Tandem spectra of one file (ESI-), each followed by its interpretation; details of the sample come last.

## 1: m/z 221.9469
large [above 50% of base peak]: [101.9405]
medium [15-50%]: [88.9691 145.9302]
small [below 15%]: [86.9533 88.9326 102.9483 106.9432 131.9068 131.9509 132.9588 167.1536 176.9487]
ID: Reads as inorganic or metal-containing ion. RT = 6.1 min CE 35.

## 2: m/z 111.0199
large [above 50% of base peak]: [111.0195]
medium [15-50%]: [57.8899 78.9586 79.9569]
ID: Ion formula probably C4H3N2O2-. RT = 6.1 min CE 35.

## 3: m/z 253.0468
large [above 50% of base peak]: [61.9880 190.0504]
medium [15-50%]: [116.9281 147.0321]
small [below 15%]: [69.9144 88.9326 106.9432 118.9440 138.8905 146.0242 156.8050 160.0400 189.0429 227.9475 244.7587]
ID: Ion formula C10H9N2O6-; adduct and structure open. RT = 6.1 min CE 35.

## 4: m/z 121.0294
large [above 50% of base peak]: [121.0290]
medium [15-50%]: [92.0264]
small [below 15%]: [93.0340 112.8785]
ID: Ion C7H5O2-, likely [M-H]- of C7H6O2; structure open. RT = 6.1 min CE 35.
Peak assignments: 92.0264: C6H4O-•; 93.0340: C6H5O-; 121.0290: C7H5O2- precursor
Chance of each structure for C7H6O2 [M-H]-: 0.36 2-Hydroxybenzaldehyde, O=Cc1ccccc1O; 0.17 4-hydroxybenzaldehyde, O=Cc1ccc(O)cc1; 0.11 3-Hydroxybenzaldehyde, O=Cc1cccc(O)c1; 0.36 none of these

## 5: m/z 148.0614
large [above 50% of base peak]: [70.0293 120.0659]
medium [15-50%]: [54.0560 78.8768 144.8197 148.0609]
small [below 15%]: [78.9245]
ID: Ion formula probably C5H10NO4-. A better scan would help confirm this. RT = 6.1 min CE 35.
Peak assignments: 70.0293: C3H4NO-; 120.0659: C4H10NO3-; 148.0609: C5H10NO4- precursor

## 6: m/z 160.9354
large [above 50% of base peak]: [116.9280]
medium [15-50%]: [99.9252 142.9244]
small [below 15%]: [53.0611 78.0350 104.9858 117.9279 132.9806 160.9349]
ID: Reads as inorganic or metal-containing ion. The spectrum may be mixed. RT = 6.1 min CE 35.

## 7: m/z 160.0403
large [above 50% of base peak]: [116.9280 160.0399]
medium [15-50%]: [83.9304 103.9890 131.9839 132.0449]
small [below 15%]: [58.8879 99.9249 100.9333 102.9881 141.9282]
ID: Ion formula probably C9H6NO2-. A better scan would help confirm this. Much of the strong signal is not assigned to this ion. RT = 6.1 min CE 35.

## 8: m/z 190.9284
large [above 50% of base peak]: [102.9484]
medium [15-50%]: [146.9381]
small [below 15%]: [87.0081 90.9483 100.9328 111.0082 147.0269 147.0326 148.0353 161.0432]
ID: Reads as inorganic or metal-containing ion. RT = 6.1 min CE 35.

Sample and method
Source: Homo sapiens
MS platform: Thermo Fusion Tribrid Orbitrap
Clinical group: non-IBD control
Material: colon biopsy
Treatment: none (non-IBD control)
Sample metadata: sample source: Biopsy; factor: Control; chromatography: Reversed phase; ACQUITY UPLC CSH C18 (100 x 1 mm, 1.7 um)
Title: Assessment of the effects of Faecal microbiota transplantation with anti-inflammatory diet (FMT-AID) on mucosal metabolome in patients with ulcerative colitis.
